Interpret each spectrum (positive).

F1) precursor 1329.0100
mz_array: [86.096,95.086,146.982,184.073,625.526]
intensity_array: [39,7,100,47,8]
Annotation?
Fragments with one fitting formula: 95.086 C7H11+, 86.096 C5H12N+. Retention time: 5.8 min.

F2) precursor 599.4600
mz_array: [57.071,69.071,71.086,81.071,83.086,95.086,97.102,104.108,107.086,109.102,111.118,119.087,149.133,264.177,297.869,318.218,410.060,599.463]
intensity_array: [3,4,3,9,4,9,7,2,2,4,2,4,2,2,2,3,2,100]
ion: ["C4H9+","C5H9+","C5H11+","C6H9+","C6H11+","C7H11+","C7H13+",null,"C8H11+","C8H13+","C8H15+",null,"C11H17+",null,null,null,null,"C36H64NaO5+ precursor"]
What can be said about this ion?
Ion formula probably C36H64NaO5+. Retention time: 5.9 min.

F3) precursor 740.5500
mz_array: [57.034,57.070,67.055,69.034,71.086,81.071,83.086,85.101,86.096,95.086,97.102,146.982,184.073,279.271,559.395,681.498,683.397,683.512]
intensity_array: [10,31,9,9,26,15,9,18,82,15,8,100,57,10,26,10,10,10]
ion: ["C3H5O+","C4H9+","C5H7+","C4H5O+","C5H11+","C6H9+","C6H11+","C6H13+","C5H12N+","C7H11+","C7H13+","C2H5NaO4P+",null,null,null,null,null,null]
Best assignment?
C40H80NNaO7P+; most likely C40H80NO7P as [M+Na]+. No structure assigned. Retention time: 5.9 min.

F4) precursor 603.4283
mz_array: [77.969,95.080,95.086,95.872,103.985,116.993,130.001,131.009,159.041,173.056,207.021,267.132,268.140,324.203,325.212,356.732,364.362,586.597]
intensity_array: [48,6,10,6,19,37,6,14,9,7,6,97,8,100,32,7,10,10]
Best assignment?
Fragments with one fitting formula: 95.086 C7H11+. Retention time: 6.1 min.

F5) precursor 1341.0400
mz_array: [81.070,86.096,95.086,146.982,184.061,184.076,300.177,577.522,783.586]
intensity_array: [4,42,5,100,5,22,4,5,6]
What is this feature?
Fragments with one fitting formula: 95.086 C7H11+, 86.096 C5H12N+. Retention time: 6.1 min.

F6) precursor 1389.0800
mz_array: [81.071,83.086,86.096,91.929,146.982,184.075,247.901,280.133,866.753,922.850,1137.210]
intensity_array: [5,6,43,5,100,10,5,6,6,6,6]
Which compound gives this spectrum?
Fragments with one fitting formula: 86.096 C5H12N+, 83.086 C6H11+, 81.071 C6H9+. Retention time: 6.1 min.

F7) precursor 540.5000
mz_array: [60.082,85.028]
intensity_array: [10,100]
ion: ["C3H10N+","C4H5O2+"]
Annotation?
Ion formula probably C33H66NO4+. This scan alone may not settle the call. Retention time: 6.3 min.

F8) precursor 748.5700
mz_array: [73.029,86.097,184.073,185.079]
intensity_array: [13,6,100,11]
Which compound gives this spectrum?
Fragments with one fitting formula: 86.097 C5H12N+, 73.029 C3H5O2+. Retention time: 6.3 min.

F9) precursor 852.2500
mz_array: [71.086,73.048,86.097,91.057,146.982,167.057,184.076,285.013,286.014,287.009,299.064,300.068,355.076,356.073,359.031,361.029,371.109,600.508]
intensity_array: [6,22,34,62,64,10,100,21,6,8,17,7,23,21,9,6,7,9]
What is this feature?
Fragments with one fitting formula: 86.097 C5H12N+, 71.086 C5H11+. Retention time: 6.4 min.

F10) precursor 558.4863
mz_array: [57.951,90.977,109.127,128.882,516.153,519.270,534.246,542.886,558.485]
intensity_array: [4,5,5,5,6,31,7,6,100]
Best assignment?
Ion formula probably C34H65NNaO3+. This ion alone may not settle the call. Retention time: 6.6 min.

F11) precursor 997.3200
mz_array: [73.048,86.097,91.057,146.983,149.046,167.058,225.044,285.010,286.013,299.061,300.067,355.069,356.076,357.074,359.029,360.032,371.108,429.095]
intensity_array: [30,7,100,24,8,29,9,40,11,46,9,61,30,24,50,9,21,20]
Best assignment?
Likely siloxane background ion. Retention time: 6.6 min.

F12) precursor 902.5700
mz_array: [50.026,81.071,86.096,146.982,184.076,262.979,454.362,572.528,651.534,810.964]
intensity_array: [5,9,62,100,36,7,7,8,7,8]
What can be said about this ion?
Fragments with one fitting formula: 86.096 C5H12N+, 81.071 C6H9+. Retention time: 6.7 min.

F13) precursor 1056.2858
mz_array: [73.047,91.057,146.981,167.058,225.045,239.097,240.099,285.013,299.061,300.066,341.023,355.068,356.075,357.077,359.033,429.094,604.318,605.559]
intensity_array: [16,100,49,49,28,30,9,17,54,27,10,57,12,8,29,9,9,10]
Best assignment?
Likely siloxane background ion. Retention time: 6.7 min.

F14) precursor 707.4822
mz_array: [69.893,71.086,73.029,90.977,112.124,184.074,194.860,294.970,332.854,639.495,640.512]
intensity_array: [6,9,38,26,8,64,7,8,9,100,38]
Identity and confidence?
Fragments with one fitting formula: 73.029 C3H5O2+, 71.086 C5H11+. Retention time: 7.0 min.

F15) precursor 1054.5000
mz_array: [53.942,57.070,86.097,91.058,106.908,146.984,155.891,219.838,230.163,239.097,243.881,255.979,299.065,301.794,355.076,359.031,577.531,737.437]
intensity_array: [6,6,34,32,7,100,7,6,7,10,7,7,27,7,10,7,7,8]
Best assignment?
Fragments with one fitting formula: 86.097 C5H12N+, 57.070 C4H9+. Retention time: 7.1 min.

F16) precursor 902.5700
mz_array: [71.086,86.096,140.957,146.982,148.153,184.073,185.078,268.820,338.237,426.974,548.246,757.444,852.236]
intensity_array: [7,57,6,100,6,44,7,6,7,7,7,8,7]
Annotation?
Fragments with one fitting formula: 86.096 C5H12N+, 71.086 C5H11+. Retention time: 7.2 min.

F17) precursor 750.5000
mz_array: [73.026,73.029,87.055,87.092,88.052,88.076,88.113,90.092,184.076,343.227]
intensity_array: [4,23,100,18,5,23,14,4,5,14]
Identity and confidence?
Fragments with one fitting formula: 88.113 C5H14N+, 88.076 C4H10NO+, 87.092 C4H11N2+, 87.055 C3H7N2O+, 73.029 C3H5O2+. Retention time: 7.2 min.

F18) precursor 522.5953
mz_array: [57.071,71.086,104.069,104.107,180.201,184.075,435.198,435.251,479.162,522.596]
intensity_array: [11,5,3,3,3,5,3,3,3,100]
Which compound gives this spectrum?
Fragments with one fitting formula: 104.107 C5H14NO+, 71.086 C5H11+, 57.071 C4H9+. Retention time: 7.4 min.

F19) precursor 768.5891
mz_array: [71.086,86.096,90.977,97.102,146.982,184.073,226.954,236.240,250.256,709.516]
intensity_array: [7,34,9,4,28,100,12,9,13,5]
ion: ["C5H11+","C5H12N+",null,"C7H13+",null,"C5H15NO4P+",null,null,null,"C41H74O7P+"]
What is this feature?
Probably PC O-36:4, C44H82NO7P, as [M+H]+. Retention time: 7.5 min.

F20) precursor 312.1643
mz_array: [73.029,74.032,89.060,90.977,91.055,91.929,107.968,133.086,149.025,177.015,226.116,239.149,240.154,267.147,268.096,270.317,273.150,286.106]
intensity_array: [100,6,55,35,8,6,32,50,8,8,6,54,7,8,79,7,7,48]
ion: ["C3H5O2+",null,"C4H9O2+",null,"C7H7+",null,null,"C6H13O3+",null,null,null,"C10H23O6+",null,null,null,null,null,null]
What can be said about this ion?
Ion formula probably C12H26NO8+. This scan alone may not settle the call. Retention time: 7.6 min.
Candidates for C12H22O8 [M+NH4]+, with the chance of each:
- 0.11 O=COCCOCCOCCOCCOCCOC=O (in silico)
- 0.89 none of these

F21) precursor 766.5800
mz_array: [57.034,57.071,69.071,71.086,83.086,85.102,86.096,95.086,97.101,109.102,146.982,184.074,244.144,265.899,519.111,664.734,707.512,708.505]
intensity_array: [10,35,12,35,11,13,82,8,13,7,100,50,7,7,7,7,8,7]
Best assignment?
Fragments with one fitting formula: 109.102 C8H13+, 97.101 C7H13+, 95.086 C7H11+, 86.096 C5H12N+, 85.102 C6H13+, 83.086 C6H11+, 71.086 C5H11+, 69.071 C5H9+, 57.071 C4H9+, 57.034 C3H5O+. Retention time: 7.6 min.

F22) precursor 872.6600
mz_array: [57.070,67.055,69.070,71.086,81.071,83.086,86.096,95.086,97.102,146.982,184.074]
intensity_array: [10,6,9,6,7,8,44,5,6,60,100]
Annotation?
Fragments with one fitting formula: 97.102 C7H13+, 95.086 C7H11+, 86.096 C5H12N+, 83.086 C6H11+, 81.071 C6H9+, 71.086 C5H11+, 69.070 C5H9+, 67.055 C5H7+, 57.070 C4H9+. Retention time: 7.7 min.

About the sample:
Organism: Homo sapiens
Instrument: Q Exactive
Preparation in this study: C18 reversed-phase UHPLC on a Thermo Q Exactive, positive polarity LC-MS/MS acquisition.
Method: C18 RP-UHPLC, positive mode, Q Exactive
Material: blood plasma
Project: ONR HumanStudy
Repository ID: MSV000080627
